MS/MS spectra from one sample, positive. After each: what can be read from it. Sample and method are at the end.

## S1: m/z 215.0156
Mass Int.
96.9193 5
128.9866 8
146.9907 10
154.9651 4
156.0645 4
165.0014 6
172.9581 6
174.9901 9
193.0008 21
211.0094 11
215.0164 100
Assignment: Tentative composition C6H8NaO7+. Another ion of the same compound would help confirm this. tR 0.3 min.

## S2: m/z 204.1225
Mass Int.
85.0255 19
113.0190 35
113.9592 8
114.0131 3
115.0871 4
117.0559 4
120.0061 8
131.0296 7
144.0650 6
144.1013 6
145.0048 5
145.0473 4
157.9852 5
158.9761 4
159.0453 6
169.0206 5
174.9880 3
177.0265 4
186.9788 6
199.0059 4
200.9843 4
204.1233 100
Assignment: Neutral losses: C2H4O2 to 144.1013. The ion is C9H18NO4+. This scan alone may not settle the call. tR 0.4 min.

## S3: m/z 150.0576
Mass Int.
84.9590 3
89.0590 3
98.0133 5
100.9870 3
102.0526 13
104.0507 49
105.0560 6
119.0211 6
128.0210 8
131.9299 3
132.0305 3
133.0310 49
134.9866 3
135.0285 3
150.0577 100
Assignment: Neutral losses: NH3 to 133.0310. Tentative composition C5H12NO2S+. This scan alone may not settle the call. tR 0.4 min.

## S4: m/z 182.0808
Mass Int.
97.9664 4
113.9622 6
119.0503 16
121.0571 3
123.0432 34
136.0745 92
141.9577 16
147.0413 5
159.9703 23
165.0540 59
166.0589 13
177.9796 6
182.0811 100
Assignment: Neutral losses: NH3 to 165.0540, CH2O2 to 136.0745. Best structure, with high confidence: Tyrosine, NC(Cc1ccc(O)cc1)C(=O)O (C9H11NO3, [M+H]+). Class: Carboxylic acids and derivatives. This scan alone may not settle the call. Confidence 0.91. tR 0.4 min.
Structure candidates for C9H11NO3 [M+H]+, most likely first: Tyrosine, NC(Cc1ccc(O)cc1)C(=O)O (0.91); other (0.09)

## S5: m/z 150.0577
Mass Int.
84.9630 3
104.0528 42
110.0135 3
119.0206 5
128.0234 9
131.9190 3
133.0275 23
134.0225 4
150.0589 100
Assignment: Neutral losses: CH2O2 to 104.0528. Likely Methionine, CSCCC(N)C(=O)O (C5H11NO2S, [M+H]+). Class: Carboxylic acids and derivatives. This scan alone may not settle the call. Confidence 0.78. tR 0.4 min.
Structure candidates for C5H11NO2S [M+H]+, most likely first: Methionine, CSCCC(N)C(=O)O (0.78); other (0.22)

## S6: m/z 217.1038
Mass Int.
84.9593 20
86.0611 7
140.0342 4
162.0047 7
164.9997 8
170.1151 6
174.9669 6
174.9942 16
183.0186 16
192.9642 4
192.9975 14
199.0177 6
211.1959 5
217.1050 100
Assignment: No confident formula. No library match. tR 0.4 min.

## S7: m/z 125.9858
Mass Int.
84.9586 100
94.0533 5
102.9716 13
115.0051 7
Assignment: Reads as calcium adduct ion (CaC3H4NO2+). This scan alone may not settle the call. Confidence 0.80. tR 0.6 min.

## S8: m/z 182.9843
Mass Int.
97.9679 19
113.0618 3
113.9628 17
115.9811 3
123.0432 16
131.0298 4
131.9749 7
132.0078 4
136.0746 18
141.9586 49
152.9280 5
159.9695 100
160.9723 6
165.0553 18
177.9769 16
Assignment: Likely inorganic or metal-containing ion. Confidence 0.80. tR 0.7 min.

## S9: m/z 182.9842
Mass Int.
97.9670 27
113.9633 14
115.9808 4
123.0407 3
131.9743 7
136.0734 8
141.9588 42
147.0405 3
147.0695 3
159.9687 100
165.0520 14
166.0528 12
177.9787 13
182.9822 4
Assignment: Likely inorganic or metal-containing ion. Confidence 0.80. tR 0.7 min.

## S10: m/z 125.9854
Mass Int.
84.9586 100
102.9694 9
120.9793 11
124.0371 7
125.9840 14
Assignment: Reads as calcium adduct ion (CaC3H4NO2+). Confidence 0.65. tR 0.7 min.

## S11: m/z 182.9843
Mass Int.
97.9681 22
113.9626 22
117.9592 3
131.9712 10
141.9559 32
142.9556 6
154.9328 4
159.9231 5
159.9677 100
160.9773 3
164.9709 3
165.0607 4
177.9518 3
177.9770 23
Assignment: Likely inorganic or metal-containing ion. Confidence 0.80. tR 0.7 min.

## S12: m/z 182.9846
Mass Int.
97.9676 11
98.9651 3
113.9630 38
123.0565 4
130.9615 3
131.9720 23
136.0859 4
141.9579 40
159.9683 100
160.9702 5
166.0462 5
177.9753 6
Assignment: Likely inorganic or metal-containing ion. Confidence 0.80. tR 0.7 min.

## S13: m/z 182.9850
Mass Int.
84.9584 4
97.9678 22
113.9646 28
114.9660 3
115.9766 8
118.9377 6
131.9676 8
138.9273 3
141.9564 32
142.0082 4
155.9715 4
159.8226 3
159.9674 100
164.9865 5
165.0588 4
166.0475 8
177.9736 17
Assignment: Likely inorganic or metal-containing ion. Confidence 0.80. tR 0.8 min.

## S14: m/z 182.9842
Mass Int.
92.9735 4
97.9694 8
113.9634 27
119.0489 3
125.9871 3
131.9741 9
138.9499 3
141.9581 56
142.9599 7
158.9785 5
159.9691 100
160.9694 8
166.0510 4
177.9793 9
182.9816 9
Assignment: Likely inorganic or metal-containing ion. Confidence 0.80. tR 0.8 min.

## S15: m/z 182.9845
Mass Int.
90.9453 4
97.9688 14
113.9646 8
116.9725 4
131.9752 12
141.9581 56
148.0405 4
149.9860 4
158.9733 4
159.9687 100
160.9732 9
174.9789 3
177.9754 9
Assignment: Likely inorganic or metal-containing ion. Confidence 0.80. tR 0.8 min.

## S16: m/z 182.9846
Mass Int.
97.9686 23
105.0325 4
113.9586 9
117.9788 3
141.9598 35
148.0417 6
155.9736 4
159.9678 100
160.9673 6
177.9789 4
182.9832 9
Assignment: Likely inorganic or metal-containing ion. Confidence 0.80. tR 0.8 min.

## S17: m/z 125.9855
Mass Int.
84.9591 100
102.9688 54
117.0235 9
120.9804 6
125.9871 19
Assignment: Reads as calcium adduct ion (CaC3H4NO2+). Confidence 0.89. tR 0.8 min.

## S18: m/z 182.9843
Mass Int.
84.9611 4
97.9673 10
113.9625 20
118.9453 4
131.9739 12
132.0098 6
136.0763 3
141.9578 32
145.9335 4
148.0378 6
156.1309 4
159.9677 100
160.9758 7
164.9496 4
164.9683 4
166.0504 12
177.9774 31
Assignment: Likely inorganic or metal-containing ion. Confidence 0.80. tR 0.8 min.

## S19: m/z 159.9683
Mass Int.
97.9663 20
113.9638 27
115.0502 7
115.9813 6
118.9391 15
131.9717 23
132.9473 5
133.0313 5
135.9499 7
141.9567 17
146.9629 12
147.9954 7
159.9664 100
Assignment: Likely inorganic or metal-containing ion. Confidence 0.80. tR 0.8 min.

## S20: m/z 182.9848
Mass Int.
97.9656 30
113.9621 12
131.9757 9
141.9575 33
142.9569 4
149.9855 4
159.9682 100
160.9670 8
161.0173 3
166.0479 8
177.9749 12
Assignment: Likely inorganic or metal-containing ion. Confidence 0.80. tR 0.8 min.

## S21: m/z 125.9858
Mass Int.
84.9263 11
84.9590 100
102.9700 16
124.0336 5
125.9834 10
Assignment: Reads as calcium adduct ion (CaC3H4NO2+). This scan alone may not settle the call. Confidence 0.87. tR 0.8 min.

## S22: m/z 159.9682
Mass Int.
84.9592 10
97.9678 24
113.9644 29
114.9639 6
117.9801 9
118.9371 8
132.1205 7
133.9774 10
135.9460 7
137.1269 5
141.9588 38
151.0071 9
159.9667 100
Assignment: Likely inorganic or metal-containing ion. This scan alone may not settle the call. Confidence 0.67. tR 0.9 min.

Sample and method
Species: Mus musculus
MS platform: Bruker impact HD (Q-TOF)
Preparation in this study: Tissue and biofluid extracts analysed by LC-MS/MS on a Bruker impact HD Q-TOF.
Time: embryonic day 17.5
Data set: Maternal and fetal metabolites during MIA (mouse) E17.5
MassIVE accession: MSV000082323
